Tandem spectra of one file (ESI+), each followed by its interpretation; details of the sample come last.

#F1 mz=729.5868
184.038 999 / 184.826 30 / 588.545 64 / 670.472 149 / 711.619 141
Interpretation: Ion C41H82N2O6P+, likely [M+H]+ of C41H81N2O6P; structure open. A better scan would help confirm this. (p = 0.80). Eluted at 38.1 min.
Assigned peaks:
  588.545: C35H75NO3P+
  184.038: C11H6NO2+

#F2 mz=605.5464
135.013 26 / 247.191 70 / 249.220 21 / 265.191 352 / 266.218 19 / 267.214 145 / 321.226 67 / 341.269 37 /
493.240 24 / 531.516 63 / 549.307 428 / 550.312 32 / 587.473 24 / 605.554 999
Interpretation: Ion formula C39H73O4+; adduct and structure open. A better scan would help confirm this. Eluted at 36.6 min.

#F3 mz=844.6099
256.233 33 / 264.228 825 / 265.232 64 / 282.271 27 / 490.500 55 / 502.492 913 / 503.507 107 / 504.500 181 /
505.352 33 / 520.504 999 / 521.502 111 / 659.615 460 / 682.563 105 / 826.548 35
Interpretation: Probably Hex2Cer 34:1;O2, C46H87NO13, as [M+H-H2O]+. (p = 0.82). Eluted at 36.7 min.
Assigned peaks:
  682.563: C40H76NO7+
  659.615: C40H83O6+
  520.504: C34H66NO2+
  502.492: C34H64NO+
  490.500: C33H64NO+
  264.228: C17H30NO+

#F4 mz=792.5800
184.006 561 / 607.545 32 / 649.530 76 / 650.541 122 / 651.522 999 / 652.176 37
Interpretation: Tentative composition C46H83NO7P+. A better scan would help confirm this. (p = 0.69). Eluted at 39.0 min.
Assigned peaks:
  649.530: C40H74O4P+

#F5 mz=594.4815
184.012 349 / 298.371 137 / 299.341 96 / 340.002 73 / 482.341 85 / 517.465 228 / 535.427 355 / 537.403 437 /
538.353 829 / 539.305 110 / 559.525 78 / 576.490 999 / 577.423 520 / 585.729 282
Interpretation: Ion formula C32H69NO6P+; adduct and structure open. A better scan would help confirm this. Some main peaks are unassigned, so the spectrum may be mixed. Eluted at 36.4 min.

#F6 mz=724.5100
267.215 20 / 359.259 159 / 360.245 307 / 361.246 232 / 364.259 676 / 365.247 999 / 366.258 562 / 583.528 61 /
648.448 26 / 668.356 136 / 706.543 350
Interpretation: Candidate ion formulas, none certain: C44H70NO7+ 0.17. Eluted at 39.1 min.

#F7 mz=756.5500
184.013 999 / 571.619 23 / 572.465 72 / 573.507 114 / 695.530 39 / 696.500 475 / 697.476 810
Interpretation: Candidate ion formulas, none certain: C42H79NO8P+ 0.18. Neutral losses: C3H9N to 697.476. Eluted at 37.8 min.

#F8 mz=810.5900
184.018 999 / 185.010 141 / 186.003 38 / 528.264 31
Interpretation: Tentative composition C46H85NO8P+. A better scan would help confirm this. Some main peaks are unassigned, so the spectrum may be mixed. Eluted at 40.2 min.

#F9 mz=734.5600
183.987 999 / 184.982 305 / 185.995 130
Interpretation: Candidate ion formulas, none certain: C40H81NO8P+ 0.11. Eluted at 40.2 min.

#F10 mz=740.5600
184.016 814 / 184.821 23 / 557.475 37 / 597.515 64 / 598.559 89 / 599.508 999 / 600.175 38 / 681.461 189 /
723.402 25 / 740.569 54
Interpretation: Tentative composition C42H79NO7P+. A better scan would help confirm this. Eluted at 36.5 min.

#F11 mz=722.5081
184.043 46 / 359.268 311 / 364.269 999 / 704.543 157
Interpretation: Tentative composition C41H73NO7P+. A better scan would help confirm this. Eluted at 39.8 min.

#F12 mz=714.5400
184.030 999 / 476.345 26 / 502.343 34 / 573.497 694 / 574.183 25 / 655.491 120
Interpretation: Candidate ion formulas, none certain: C40H77NO7P+ 0.33. Eluted at 36.7 min.

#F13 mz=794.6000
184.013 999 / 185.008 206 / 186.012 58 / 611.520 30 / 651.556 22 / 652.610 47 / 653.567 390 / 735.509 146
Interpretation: Tentative composition C46H85NO7P+. A better scan would help confirm this. (p = 0.85). Eluted at 40.5 min.

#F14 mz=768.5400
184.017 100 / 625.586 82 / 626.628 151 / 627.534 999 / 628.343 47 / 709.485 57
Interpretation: Probably PE 38:5, C43H76NO8P, as [M+H]+. The selected precursor is its M+2 isotope peak. (p = 0.75). Eluted at 39.9 min.

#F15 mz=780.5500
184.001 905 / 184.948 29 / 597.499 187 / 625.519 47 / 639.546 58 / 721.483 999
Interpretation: Probably PC 36:5, C44H78NO8P, as [M+H]+. (p = 0.81). Eluted at 37.7 min.
Assigned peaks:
  721.483: C41H70O8P+ (loss of C3H9N)

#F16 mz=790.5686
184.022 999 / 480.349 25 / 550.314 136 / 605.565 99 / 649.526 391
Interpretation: Tentative composition C46H81NO7P+. Eluted at 40.0 min.

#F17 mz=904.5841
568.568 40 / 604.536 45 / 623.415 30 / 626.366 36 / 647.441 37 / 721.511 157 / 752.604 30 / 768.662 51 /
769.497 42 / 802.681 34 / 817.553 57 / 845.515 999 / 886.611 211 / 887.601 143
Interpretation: A weak lead: PI 38:4, C47H83O13P, [M+NH4]+. A better scan would help confirm this. (p = 0.69). Eluted at 36.4 min.
Assigned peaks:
  845.515: C44H78O13P+ (loss of C3H9N)
  817.553: C44H82O11P+ (loss of C3H5NO2)
  769.497: C42H74O10P+
  604.536: C35H75NO4P+
  568.568: C36H74NO3+

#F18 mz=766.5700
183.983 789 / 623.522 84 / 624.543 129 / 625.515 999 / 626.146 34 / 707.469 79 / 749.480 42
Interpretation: Tentative composition C44H81NO7P+. A better scan would help confirm this. (p = 0.75). Eluted at 37.0 min.
Assigned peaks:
  624.543: C38H75NO3P+

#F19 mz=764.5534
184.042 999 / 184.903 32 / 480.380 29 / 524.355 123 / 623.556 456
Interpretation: A weak lead: PC 36:4, C44H80NO8P, [M+H-H2O]+. (p = 0.69). Eluted at 37.7 min.

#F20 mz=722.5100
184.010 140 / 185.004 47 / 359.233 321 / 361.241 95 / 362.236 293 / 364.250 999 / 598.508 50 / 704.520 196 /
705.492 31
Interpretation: Ion formula C41H73NO7P+; adduct and structure open. Class: Glycerophospholipids. A better scan would help confirm this. (p = 0.91). Eluted at 38.7 min.

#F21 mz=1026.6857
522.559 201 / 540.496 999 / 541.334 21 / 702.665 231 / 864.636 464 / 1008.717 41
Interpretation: Tentative composition C52H100NO18+. A better scan would help confirm this. Some main peaks are unassigned, so the spectrum may be mixed. Eluted at 37.5 min.

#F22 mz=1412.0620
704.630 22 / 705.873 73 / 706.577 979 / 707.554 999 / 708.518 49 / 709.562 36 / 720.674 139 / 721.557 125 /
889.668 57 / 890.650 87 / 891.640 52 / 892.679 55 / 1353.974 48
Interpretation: Tentative composition C76H153N2O16P2+. This ion alone may not settle the call. Some main peaks are unassigned, so the spectrum may be mixed. Eluted at 36.9 min.

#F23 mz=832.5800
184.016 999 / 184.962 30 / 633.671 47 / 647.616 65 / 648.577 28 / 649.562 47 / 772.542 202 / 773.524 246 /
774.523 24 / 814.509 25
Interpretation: Tentative composition C46H84NNaO8P+. Eluted at 40.0 min.

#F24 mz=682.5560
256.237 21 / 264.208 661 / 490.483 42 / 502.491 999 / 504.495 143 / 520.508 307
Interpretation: Probably HexCer 34:1;O2, C40H77NO8, as [M+H-H2O]+. A better scan would help confirm this. (p = 0.72). Eluted at 38.6 min.
Assigned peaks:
  520.508: C34H66NO2+
  502.491: C34H64NO+

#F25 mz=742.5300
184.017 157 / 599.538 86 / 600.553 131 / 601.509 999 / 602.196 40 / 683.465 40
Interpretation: Tentative composition C39H78NNaO8P+. A better scan would help confirm this. (p = 0.72). Eluted at 39.7 min.
Assigned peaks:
  599.538: C38H72NaO3+

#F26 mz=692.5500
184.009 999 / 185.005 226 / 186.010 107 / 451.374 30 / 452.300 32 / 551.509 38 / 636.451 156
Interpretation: Tentative composition C38H79NO7P+. A better scan would help confirm this. Some main peaks are unassigned, so the spectrum may be mixed. Eluted at 40.3 min.

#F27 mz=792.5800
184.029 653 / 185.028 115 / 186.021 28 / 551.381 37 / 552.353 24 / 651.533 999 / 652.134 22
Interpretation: Tentative composition C46H83NO7P+. A better scan would help confirm this. (p = 0.56). Eluted at 40.0 min.

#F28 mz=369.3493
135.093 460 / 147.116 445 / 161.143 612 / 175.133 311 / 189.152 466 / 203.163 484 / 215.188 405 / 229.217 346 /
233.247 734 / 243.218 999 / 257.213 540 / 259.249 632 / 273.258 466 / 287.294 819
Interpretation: Tentative composition C27H45+. A better scan would help confirm this. Some main peaks are unassigned, so the spectrum may be mixed. Eluted at 40.1 min.

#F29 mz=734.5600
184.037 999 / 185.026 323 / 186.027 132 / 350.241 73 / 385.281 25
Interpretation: Candidate ion formulas, none certain: C40H81NO8P+ 0.13. Eluted at 39.1 min.

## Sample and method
Organism: Homo sapiens
MS platform: LTQ Orbitrap Velos
Preparation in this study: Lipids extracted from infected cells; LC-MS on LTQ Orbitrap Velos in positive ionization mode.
Dose: MOI 5
Method: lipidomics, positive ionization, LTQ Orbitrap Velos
Strain: 2B4
Material: cells
Treatment: mock infection
Time: 12 h post-infection
Project: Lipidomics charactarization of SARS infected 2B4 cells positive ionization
Keywords: proteomics
